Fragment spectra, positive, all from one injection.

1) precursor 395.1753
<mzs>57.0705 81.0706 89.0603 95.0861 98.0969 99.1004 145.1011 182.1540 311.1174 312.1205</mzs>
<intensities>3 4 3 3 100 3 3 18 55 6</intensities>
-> By mass alone: 98.0969 C6H12N+. Formula: undetermined. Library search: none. Elutes at 8.5 min.

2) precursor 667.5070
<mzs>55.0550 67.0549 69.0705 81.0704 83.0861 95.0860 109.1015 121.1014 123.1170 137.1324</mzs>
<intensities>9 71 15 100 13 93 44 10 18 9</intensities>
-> By mass alone: 137.1324 C10H17+, 109.1015 C8H13+, 95.0860 C7H11+, 83.0861 C6H11+, 81.0704 C6H9+, 69.0705 C5H9+, 67.0549 C5H7+. Formula: undetermined. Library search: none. Elutes at 8.5 min.

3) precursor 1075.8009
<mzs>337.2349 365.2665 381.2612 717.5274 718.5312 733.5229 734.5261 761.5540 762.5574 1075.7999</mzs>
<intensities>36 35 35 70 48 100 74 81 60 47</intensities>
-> Formula: undetermined. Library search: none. Elutes at 8.5 min.

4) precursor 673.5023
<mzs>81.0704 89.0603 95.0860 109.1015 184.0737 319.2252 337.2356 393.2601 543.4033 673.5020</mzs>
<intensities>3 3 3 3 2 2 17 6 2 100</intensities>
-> By mass alone: 109.1015 C8H13+, 95.0860 C7H11+, 89.0603 C4H9O2+, 81.0704 C6H9+. Often a marker: 89.0603 (polyethylene glycol unit); isomers are possible. Formula: undetermined. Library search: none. Elutes at 8.5 min.

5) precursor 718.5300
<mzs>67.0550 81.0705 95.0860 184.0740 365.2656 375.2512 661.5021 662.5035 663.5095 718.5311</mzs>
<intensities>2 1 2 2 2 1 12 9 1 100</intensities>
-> By mass alone: 95.0860 C7H11+, 81.0705 C6H9+. Formula: undetermined. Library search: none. Elutes at 8.5 min.

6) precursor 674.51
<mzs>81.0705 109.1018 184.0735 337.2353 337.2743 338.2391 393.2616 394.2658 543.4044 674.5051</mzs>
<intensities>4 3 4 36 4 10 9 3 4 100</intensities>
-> By mass alone: 109.1018 C8H13+, 81.0705 C6H9+. Formula: undetermined. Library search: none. Elutes at 8.5 min.

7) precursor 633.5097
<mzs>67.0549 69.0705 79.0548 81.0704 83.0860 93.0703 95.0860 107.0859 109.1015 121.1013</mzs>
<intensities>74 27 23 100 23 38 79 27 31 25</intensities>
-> By mass alone: 109.1015 C8H13+, 107.0859 C8H11+, 95.0860 C7H11+, 93.0703 C7H9+, 83.0860 C6H11+, 81.0704 C6H9+, 79.0548 C6H7+, 69.0705 C5H9+, 67.0549 C5H7+. Formula: undetermined. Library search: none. Elutes at 8.5 min.

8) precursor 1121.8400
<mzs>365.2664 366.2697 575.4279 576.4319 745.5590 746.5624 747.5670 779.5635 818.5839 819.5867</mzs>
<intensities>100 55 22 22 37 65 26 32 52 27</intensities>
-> Formula: undetermined. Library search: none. Elutes at 8.5 min.

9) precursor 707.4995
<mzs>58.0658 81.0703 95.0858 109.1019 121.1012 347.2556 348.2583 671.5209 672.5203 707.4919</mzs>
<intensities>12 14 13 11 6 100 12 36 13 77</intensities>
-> By mass alone: 109.1019 C8H13+, 95.0858 C7H11+, 81.0703 C6H9+, 58.0658 C3H8N+. Formula: undetermined. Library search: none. Elutes at 8.5 min.

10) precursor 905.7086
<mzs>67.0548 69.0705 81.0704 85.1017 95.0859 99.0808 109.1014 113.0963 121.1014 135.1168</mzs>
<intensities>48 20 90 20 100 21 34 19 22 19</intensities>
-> By mass alone: 113.0963 C7H13O+, 109.1014 C8H13+, 99.0808 C6H11O+, 95.0859 C7H11+, 85.1017 C6H13+, 81.0704 C6H9+, 69.0705 C5H9+, 67.0548 C5H7+. Formula: undetermined. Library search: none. Elutes at 8.5 min.

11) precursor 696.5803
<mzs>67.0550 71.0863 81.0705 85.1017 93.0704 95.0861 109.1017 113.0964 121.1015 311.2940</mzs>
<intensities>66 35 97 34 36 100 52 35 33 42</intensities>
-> By mass alone: 113.0964 C7H13O+, 109.1017 C8H13+, 95.0861 C7H11+, 93.0704 C7H9+, 85.1017 C6H13+, 81.0705 C6H9+. Formula: undetermined. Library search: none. Elutes at 8.5 min.

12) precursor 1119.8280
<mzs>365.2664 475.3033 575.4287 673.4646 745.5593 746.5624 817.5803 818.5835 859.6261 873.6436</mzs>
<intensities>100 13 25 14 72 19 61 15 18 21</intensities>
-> Formula: undetermined. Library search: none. Elutes at 8.6 min.

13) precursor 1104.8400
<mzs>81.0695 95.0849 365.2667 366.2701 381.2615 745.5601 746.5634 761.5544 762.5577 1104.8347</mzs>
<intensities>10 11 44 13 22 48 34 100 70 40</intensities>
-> By mass alone: 81.0695 C6H9+. Formula: undetermined. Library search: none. Elutes at 8.6 min.

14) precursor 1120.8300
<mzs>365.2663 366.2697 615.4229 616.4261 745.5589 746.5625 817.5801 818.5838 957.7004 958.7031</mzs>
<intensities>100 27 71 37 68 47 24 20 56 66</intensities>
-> Formula: undetermined. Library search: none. Elutes at 8.6 min.

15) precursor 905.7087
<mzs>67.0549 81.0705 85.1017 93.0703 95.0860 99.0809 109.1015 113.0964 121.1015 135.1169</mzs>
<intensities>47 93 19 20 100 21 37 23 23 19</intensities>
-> By mass alone: 113.0964 C7H13O+, 109.1015 C8H13+, 99.0809 C6H11O+, 95.0860 C7H11+, 93.0703 C7H9+, 85.1017 C6H13+, 81.0705 C6H9+. Formula: undetermined. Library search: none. Elutes at 8.6 min.

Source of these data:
Organism: Euphorbiaceae
Instrument: Q-Exactive Plus
Preparation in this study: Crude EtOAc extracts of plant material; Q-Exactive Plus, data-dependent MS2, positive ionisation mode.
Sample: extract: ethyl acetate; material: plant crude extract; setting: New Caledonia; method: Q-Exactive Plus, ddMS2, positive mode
Title: New Caledonian Euphorbiaceae part1
Repository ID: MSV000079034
